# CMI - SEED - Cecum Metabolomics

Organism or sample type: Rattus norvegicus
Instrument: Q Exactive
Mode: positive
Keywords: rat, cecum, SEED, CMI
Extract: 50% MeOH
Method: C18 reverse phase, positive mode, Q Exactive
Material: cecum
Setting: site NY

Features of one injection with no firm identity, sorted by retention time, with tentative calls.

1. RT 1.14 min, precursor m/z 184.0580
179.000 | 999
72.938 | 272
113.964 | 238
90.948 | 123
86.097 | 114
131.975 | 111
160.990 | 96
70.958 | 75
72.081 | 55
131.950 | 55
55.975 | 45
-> By mass alone: 72.081 C4H10N+. No formula scored well. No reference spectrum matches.

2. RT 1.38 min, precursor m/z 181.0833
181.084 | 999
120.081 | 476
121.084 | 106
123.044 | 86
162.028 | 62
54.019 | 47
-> By mass alone: 123.044 C7H7O2+. No formula scored well. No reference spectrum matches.

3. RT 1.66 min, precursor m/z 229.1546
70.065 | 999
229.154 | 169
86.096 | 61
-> Likely formula C11H20N2O3 ([M+H]+, ion C11H21N2O3+). Class: Carboxylic acids and derivatives.
Ranked candidates for C11H20N2O3 [M+H]+: Pro-ile, CCC(C)C(NC(=O)C1CCCN1)C(=O)O, p=35%; other, p=65%
Peak formulas, by exact mass: 70.065: C4H8N+ loss of C7H13NO3; 86.096: C5H12N+ loss of C6H9NO3; 229.154: precursor
